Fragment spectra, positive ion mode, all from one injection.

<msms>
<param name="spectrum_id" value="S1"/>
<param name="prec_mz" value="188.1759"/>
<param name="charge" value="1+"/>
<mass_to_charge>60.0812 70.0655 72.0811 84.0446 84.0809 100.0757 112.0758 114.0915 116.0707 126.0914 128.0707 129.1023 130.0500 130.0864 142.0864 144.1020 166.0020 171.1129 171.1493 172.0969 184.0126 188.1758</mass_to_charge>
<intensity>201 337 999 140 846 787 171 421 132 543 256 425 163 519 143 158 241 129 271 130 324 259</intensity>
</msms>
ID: Tentatively N1-Acetylspermidine, CC(=O)NCCCNCCCCN (C9H21N3O, [M+H]+). Class: Carboximidic acids and derivatives. A better scan would help confirm this. Confidence 0.60. Retention 15 s.
Possible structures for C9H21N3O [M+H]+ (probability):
- N1-Acetylspermidine, CC(=O)NCCCNCCCCN, p=60%
- N8-Acetylspermidine, CC(=O)NCCCCNCCCN, p=4%
- not listed, p=36%
Annotated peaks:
- 60.0812 C3H10N+
- 70.0655 C4H8N+
- 72.0811 C4H10N+
- 84.0446 C4H6NO+
- 84.0809 C5H10N+
- 100.0757 C5H10NO+
- 114.0915 C6H12NO+
- 129.1023 C6H13N2O+
- 171.1493 C9H19N2O+
- 188.1758 C9H22N3O+ (precursor)

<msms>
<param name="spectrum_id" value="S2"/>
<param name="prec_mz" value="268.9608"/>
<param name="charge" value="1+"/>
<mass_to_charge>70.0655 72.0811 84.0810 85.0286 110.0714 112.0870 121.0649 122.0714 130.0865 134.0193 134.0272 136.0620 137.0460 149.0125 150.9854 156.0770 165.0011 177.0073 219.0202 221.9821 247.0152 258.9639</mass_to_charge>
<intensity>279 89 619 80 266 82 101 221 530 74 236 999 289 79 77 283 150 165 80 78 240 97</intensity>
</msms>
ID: Low-mass fragments fit 85.0286 C4H5O2+. Retention 14 s.

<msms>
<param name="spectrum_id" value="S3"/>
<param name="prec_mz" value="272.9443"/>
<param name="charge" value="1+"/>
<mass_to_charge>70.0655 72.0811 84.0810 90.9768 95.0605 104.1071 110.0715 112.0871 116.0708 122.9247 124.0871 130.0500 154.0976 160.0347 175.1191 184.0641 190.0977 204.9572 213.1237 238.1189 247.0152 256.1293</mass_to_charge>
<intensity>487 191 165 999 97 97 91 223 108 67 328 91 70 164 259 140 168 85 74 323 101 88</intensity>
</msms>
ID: Reads as inorganic or metal-containing ion. A better scan would help confirm this. Confidence 0.78. Retention 14 s.

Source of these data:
Source: Mus musculus
MS platform: Q Exactive
Preparation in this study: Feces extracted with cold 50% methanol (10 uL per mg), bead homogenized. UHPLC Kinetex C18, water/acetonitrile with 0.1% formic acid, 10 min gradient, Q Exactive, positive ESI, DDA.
Method: C18 positive mode DDA Q Exactive
Material: feces
Study: Maternal Infant Mouse Antibiotics
